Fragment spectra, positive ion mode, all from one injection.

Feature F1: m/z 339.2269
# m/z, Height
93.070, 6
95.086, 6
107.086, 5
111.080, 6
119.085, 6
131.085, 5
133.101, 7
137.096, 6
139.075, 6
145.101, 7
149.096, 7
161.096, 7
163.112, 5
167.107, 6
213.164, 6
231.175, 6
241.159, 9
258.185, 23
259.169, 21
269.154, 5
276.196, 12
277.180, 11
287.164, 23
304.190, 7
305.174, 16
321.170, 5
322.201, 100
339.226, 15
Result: Tentative composition C18H31N2O4+. Estimated probability 0.59. Retention time: 3.4 min.
Peak assignments: m/z 93.070 C7H9+; m/z 95.086 C7H11+; m/z 107.086 C8H11+; m/z 111.080 C7H11O+; m/z 119.085 C9H11+; m/z 131.085 C10H11+; m/z 133.101 C10H13+; m/z 137.096 C9H13O+; m/z 139.075 C8H11O2+; m/z 145.101 C11H13+; m/z 149.096 C10H13O+; m/z 161.096 C11H13O+; m/z 163.112 C11H15O+; m/z 167.107 C10H15O2+; m/z 213.164 C16H21+; m/z 231.175 C16H23O+; m/z 241.159 C17H21O+; m/z 258.185 C17H24NO+; m/z 259.169 C17H23O2+; m/z 276.196 C17H26NO2+; m/z 277.180 C17H25O3+; m/z 304.190 C18H26NO3+; m/z 322.201 C18H28NO4+; m/z 339.226 C18H31N2O4+ precursor

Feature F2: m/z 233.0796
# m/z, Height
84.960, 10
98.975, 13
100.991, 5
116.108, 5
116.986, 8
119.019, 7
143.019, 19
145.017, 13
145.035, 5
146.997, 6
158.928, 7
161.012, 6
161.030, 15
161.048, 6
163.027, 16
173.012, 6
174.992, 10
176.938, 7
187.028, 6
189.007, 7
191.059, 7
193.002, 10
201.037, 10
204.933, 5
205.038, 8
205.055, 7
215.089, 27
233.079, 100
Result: Fragments with one fitting formula: 116.108 C6H14NO+. No confident formula. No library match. Retention time: 0.3 min.

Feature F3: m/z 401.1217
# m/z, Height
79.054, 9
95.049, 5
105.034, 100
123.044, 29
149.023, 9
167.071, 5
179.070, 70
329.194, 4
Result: Fragments with one fitting formula: 167.071 C9H11O3+, 123.044 C7H7O2+, 79.054 C6H7+. Formula candidates: C19H22NaO8+ 0.14. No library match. Retention time: 3.8 min.

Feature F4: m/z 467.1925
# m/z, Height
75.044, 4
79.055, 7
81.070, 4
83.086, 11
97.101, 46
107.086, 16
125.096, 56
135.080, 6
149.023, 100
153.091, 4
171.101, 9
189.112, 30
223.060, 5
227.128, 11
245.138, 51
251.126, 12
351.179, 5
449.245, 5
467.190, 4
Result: Formula candidates: C23H31O10+ 0.55; C24H27N4O6+ 0.40. Under C23H31O10+: fragments: 245.138 C12H21O5+, 227.128 C12H19O4+, 223.060 C11H11O5+, 189.112 C9H17O4+, 171.101 C9H15O3+, 153.091 C9H13O2+, 149.023 C8H5O3+, 135.080 C9H11O+, 125.096 C8H13O+, 107.086 C8H11+, 97.101 C7H13+, 83.086 C6H11+, 81.070 C6H9+, 79.055 C6H7+, 75.044 C3H7O2+. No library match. Retention time: 3.8 min.

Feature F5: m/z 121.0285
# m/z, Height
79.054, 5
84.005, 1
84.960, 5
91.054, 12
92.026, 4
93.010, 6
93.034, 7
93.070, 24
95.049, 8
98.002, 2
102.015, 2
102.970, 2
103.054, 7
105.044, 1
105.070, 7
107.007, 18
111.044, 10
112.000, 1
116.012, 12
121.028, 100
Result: Ion formula C7H5O2+; adduct and structure open. This ion alone may not settle the call. Retention time: 1.4 min.

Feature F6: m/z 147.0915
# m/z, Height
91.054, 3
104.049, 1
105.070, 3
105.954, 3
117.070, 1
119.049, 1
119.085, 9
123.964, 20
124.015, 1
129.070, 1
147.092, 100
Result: Tentative composition C9H11N2+. This spectrum alone may not be enough to confirm it. Retention time: 1.0 min.

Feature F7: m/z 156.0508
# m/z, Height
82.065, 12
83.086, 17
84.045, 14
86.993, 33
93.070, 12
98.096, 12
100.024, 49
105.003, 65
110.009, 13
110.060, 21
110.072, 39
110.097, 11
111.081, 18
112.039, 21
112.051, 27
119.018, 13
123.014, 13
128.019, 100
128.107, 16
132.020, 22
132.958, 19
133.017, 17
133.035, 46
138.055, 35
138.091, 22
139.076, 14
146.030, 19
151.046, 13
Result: Losses from the precursor: C2H4 to 128.019, C2H6O to 110.009. Fragments with one fitting formula: 112.051 C4H6N3O+. No confident formula. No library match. Retention time: 0.4 min.

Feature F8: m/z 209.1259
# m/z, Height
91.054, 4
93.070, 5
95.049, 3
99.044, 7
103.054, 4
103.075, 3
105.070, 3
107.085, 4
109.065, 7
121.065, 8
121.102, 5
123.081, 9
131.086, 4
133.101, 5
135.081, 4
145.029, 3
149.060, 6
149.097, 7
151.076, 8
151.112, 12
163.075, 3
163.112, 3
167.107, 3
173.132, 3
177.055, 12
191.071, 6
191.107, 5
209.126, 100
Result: Ion formula C9H18N2NaO2+; adduct and structure open. This ion alone may not settle the call. Retention time: 1.1 min.

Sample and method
Species named by the depositors: Homo sapiens
MS platform: Q Exactive
Sample: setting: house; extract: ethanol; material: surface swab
Dataset: Homechem LCMS data
